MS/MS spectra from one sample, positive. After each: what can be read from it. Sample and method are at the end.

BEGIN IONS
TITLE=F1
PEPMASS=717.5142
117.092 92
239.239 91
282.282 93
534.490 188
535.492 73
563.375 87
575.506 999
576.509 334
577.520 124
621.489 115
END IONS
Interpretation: Likely formula C39H73O9P ([M+H]+, ion C39H74O9P+). This scan alone may not settle the call. It comes off at 587 s.
Possible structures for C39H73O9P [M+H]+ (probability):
CCCCCCC=CCCCCCCCCCC(=O)OC(COC(=O)CCCCCCCC=CCCCCCC)COP(=O)(O)OCCO: 25%
Phosphatidyl ethanol, CCCCCCC=CCCCCCCCC(=O)OC(COC(=O)CCCCCCCC=CCCCCCCCC)COP(=O)(O)OCCO: 18%
not listed: 57%
Peaks:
621.489: C34H70O7P+ loss of C5H4O2
577.520: C37H69O4+
575.506: C37H67O4+
563.375: C29H56O8P+
239.239: C16H31O+
117.092: C6H13O2+

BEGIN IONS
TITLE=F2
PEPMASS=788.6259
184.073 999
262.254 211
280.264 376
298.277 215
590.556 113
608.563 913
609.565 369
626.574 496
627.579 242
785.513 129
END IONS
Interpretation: Mass differences fit C6H10O5 to 626.574, C6H12O6 to 608.563. It comes off at 647 s.

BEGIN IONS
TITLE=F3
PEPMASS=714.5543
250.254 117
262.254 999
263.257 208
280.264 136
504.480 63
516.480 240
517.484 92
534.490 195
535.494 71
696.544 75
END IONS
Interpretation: Tentatively the lipid HexCer 34:2;O3 (C40H75NO9, [M+H]+). It comes off at 597 s.
Peaks:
696.544: C40H74NO8+ loss of H2O
534.490: C34H64NO3+
516.480: C34H62NO2+
504.480: C33H62NO2+
280.264: C18H34NO+
262.254: C18H32N+
250.254: C17H32N+

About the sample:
Source given for the study: food metagenome
Acquired on: maXis
Preparation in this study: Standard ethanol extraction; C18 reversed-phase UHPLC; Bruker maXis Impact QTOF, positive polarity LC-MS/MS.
Sample: extract: ethanol; method: C18 RP-UHPLC, positive mode, maXis Impact; material: complex
Study: GFOP - Food - Plate11 grain nut
Keywords: Global FoodOmics, GFOP, food, grain, nut, metabolome
Repository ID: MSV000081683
